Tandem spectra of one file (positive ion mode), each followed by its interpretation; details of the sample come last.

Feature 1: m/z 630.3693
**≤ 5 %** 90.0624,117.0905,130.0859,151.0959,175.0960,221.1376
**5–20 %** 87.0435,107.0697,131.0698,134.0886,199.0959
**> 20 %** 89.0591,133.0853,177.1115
Best ion formula, uncertain: C28H56NO14+. Elutes at 5.8 min.

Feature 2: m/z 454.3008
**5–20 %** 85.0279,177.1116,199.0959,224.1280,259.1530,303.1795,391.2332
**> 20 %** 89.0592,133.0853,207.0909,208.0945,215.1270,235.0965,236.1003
Best ion formula, uncertain: C21H44NO9+. A better scan would help confirm this. Elutes at 5.6 min.

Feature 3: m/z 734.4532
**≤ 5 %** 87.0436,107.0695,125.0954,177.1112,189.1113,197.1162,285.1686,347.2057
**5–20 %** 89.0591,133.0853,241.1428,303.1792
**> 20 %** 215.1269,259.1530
C33H68NO16+; most likely C33H64O16 as [M+NH4]+. No structure assigned. Elutes at 6.2 min.

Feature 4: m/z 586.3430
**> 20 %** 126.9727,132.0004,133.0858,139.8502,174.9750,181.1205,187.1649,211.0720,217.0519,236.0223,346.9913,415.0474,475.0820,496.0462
Best ion formula, uncertain: C26H52NO13+. A better scan would help confirm this. Elutes at 5.7 min.

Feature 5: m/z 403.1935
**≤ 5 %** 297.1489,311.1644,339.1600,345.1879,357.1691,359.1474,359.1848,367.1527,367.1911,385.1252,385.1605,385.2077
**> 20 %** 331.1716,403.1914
C17H32NaO9+; most likely C17H32O9 as [M+Na]+. No structure assigned. A better scan would help confirm this. Elutes at 5.5 min.
Structure candidates for C17H32O9 [M+Na]+, most likely first: C=CCOCCOCCOCCOCCOCCOCCOCC(=O)O: 0.17 | C=COCCOCCOCCOCCOCCOCCOCCC(=O)O: 0.11 | C=CC(=O)OCCOCCOCCOCCOCCOCCOCCO: 0.03 | not listed: 0.69

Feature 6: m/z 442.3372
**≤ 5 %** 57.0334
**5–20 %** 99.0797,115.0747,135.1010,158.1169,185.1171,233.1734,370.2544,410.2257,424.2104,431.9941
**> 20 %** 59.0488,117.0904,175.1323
Likely PPG (7), CC(O)COC(C)COC(C)COC(C)COC(C)COC(C)COC(C)CO (C21H44O8, [M+NH4]+). Elutes at 6.4 min.
Structure candidates for C21H44O8 [M+NH4]+, most likely first: PPG (7), CC(O)COC(C)COC(C)COC(C)COC(C)COC(C)COC(C)CO: 0.82 | CC(O)COCC(C)OCC(C)OCC(C)OCC(C)OCC(C)OCC(C)O: 0.03 | not listed: 0.15

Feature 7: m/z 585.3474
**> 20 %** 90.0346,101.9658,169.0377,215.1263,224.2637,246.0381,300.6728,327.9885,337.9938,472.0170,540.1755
Composition C27H53O13+; not identified further. A better scan would help confirm this. Elutes at 6.0 min.

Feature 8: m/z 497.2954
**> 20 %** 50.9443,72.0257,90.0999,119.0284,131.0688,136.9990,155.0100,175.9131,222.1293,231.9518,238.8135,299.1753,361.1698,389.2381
Best ion formula, uncertain: C23H45O11+. A better scan would help confirm this. Elutes at 5.8 min.

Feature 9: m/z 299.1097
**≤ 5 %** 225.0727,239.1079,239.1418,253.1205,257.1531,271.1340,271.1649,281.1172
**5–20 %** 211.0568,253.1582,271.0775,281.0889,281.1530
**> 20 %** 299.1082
Probably not a sample metabolite as such: calcium adduct ion, CaC12H23N2O2S+. Elutes at 6.1 min.

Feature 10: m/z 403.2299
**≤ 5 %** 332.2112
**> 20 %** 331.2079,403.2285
C18H36NaO8+; most likely C18H36O8 as [M+Na]+. No structure assigned. Elutes at 5.8 min.
Structure candidates for C18H36O8 [M+Na]+, most likely first: CC(O)COC(C)COC(C)COC(C)COC(C)COCCC(=O)O: 0.30 | CCC(C)COCCOCCOCCOCCOCCOCCC(=O)O: 0.12 | CC(O)COC(C)COC(C)COC(C)COC(C)COC(C)C(=O)O (in silico): 0.03 | not listed: 0.55

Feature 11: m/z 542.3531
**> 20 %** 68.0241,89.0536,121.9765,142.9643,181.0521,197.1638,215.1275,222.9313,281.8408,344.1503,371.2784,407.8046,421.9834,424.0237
Composition C25H52NO11+; not identified further. A better scan would help confirm this. Elutes at 5.8 min.

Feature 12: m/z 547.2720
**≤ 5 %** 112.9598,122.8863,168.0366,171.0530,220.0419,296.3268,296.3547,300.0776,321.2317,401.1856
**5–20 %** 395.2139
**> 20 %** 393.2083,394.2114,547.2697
Best ion formula, uncertain: C24H44NaO12+. A better scan would help confirm this. Elutes at 5.5 min.

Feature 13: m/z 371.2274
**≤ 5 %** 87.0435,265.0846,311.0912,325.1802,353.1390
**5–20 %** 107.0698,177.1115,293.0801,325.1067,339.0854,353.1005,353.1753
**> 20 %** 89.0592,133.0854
Low-mass fragments fit 107.0698 C4H11O3+, 89.0592 C4H9O2+. Formula candidates: C16H35O9+ (score 0.56, explains 47%). The first would be C16H34O9 as [M+H]+. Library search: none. Elutes at 5.6 min.

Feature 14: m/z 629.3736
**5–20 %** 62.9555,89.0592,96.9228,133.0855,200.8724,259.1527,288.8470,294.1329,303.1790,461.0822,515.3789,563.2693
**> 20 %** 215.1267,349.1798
C29H57O14+; most likely C29H56O14 as [M+H]+. No structure assigned. A better scan would help confirm this. Elutes at 6.1 min.
Structure candidates for C29H56O14 [M+H]+, most likely first: O=C(O)CCCCCCCC(=O)OCCOCCOCCOCCOCCOCCOCCOCCOCCOCCO (in silico): 0.12 | O=C(CCCCCCCC(=O)OCCOCCOCCOCCOCCO)OCCOCCOCCOCCOCCO (in silico): 0.03 | O=C(CCCCCCCC(=O)OCCOCCOCCOCCOCCOCCO)OCCOCCOCCOCCO (in silico): 0.03 | not listed: 0.82

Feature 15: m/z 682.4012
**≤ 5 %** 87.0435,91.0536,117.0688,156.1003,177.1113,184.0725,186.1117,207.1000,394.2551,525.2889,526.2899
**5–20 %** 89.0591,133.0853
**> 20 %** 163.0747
Low-mass fragments fit 89.0591 C4H9O2+. No confident formula. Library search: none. Elutes at 6.6 min.

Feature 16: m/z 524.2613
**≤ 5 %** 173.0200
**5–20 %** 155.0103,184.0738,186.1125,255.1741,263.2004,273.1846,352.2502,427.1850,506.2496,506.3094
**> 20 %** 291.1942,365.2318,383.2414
Mass differences fit C2H8NO4P to 383.2414. Best ion formula, uncertain: C23H43NO10P+. Elutes at 6.2 min.

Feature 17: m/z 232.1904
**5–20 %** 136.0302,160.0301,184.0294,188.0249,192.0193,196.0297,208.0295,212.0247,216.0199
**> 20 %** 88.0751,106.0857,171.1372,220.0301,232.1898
C12H26NO3+; most likely C12H25NO3 as [M+H]+. No structure assigned. A better scan would help confirm this. Elutes at 5.7 min.
Structure candidates for C12H25NO3 [M+H]+, most likely first: N,N-bis(2-hydroxyethyl)octanamide, CCCCCCCC(=O)N(CCO)CCO: 0.35 | not listed: 0.65

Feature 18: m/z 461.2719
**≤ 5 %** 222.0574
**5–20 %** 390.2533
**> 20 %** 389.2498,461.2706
C21H42NaO9+; most likely C21H42O9 as [M+Na]+. No structure assigned. A better scan would help confirm this. Elutes at 6.5 min.
Structure candidates for C21H42O9 [M+Na]+, most likely first: CCCCCCOCCOCCOCCOCCOCCOCCOCCC(=O)O: 0.42 | CC(O)COC(C)COC(C)COC(C)COC(C)COC(C)COCCC(=O)O: 0.06 | not listed: 0.52

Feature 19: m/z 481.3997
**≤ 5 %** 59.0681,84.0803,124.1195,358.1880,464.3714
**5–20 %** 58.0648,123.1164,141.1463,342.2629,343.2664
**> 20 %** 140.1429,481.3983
C28H53N2O4+; most likely C28H52N2O4 as [M+H]+. No structure assigned. Likely class: Fatty Acyls. Elutes at 5.9 min.
Structure candidates for C28H52N2O4 [M+H]+, most likely first: Bis(2,2,6,6-tetramethyl-4-piperidyl)sebacate, CC1(C)CC(OC(=O)CCCCCCCCC(=O)OC2CC(C)(C)NC(C)(C)C2)CC(C)(C)N1: 0.30 | CCCCCCCC(C(=O)OC1CC(C)(C)NC(C)(C)C1)C(=O)OC1CC(C)(C)NC(C)(C)C1: 0.04 | not listed: 0.66

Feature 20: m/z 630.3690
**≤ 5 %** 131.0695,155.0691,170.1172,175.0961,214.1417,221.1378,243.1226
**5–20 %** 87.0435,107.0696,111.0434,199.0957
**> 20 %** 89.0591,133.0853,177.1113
Best ion formula, uncertain: C28H56NO14+. Elutes at 5.4 min.

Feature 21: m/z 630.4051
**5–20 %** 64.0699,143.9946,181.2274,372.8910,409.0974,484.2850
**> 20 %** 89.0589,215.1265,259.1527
C29H60NO13+; most likely C29H56O13 as [M+NH4]+. No structure assigned. A better scan would help confirm this. Elutes at 6.0 min.

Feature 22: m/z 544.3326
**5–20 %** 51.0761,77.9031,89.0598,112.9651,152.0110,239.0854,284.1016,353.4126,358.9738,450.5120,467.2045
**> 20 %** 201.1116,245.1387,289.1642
[M+NH4]+ of C24H46O12; best candidate, uncertain: O=C(CCCCCCC(=O)OCCOCCOCCOCCO)OCCOCCOCCOCCO. A better scan would help confirm this. Elutes at 5.4 min.
Structure candidates for C24H46O12 [M+NH4]+, most likely first: O=C(CCCCCCC(=O)OCCOCCOCCOCCO)OCCOCCOCCOCCO: 0.56 | not listed: 0.44

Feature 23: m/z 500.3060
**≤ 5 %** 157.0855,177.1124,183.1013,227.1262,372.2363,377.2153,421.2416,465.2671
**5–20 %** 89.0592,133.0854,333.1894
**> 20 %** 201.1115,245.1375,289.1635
C22H46NO11+; most likely C22H42O11 as [M+NH4]+. No structure assigned. Elutes at 5.3 min.

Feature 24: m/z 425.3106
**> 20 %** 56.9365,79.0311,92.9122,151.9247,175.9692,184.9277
Best ion formula, uncertain: C21H45O8+. A better scan would help confirm this. Elutes at 6.5 min.

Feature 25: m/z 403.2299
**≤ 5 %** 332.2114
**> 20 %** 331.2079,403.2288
C18H36NaO8+; most likely C18H36O8 as [M+Na]+. No structure assigned. Elutes at 5.9 min.
Structure candidates for C18H36O8 [M+Na]+, most likely first: CC(O)COC(C)COC(C)COC(C)COC(C)COCCC(=O)O: 0.30 | CCC(C)COCCOCCOCCOCCOCCOCCC(=O)O: 0.12 | CC(O)COC(C)COC(C)COC(C)COC(C)COC(C)C(=O)O (in silico): 0.03 | not listed: 0.55

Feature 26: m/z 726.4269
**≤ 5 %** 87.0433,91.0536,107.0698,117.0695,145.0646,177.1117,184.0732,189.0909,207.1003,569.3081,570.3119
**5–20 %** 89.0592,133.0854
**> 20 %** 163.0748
Best ion formula, uncertain: C32H65NNaO15+. This ion alone may not settle the call. Elutes at 6.6 min.

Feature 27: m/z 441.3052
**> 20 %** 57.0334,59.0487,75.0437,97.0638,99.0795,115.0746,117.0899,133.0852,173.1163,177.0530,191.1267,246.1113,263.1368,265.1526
C21H45O9+; most likely C21H44O9 as [M+H]+. No structure assigned. Elutes at 5.4 min.
Structure candidates for C21H44O9 [M+H]+, most likely first: CC(O)COC(CO)COC(C)COC(C)COC(C)COC(C)COC(C)CO (in silico): 0.09 | CC(O)COC(C)COC(CO)COC(C)COC(C)COC(C)COC(C)CO (in silico): 0.08 | CC(O)COC(C)COC(C)COC(C)COC(C)COC(C)COCC(O)CO: 0.07 | CC(O)COC(C)COCC(COCC(C)OCC(C)O)OCC(C)OCC(C)O: 0.05 | CC(CO)OCC(C)OCC(C)OCC(C)OCC(C)OCC(C)OCC(O)CO: 0.05 | not listed: 0.66

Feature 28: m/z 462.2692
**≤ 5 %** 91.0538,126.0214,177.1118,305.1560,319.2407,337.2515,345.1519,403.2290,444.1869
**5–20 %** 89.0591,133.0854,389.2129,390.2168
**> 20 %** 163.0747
Best ion formula, uncertain: C22H40NO9+. This spectrum alone may not be enough to confirm it. Elutes at 6.1 min.

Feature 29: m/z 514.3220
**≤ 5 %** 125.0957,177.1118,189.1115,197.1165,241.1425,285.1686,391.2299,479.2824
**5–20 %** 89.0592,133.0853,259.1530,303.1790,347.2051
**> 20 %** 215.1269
C23H48NO11+; most likely C23H44O11 as [M+NH4]+. No structure assigned. Elutes at 5.8 min.
Structure candidates for C23H44O11 [M+NH4]+, most likely first: O=C(O)CCCCCCCC(=O)OCCOCCOCCOCCOCCOCCOCCO (in silico): 0.15 | O=C(CCCCCCCC(=O)OCCOCCOCCOCCO)OCCOCCOCCO (in silico): 0.07 | not listed: 0.78

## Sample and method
Source given for the study: environmental samples
MS platform: LTQ Orbitrap Elite
Material: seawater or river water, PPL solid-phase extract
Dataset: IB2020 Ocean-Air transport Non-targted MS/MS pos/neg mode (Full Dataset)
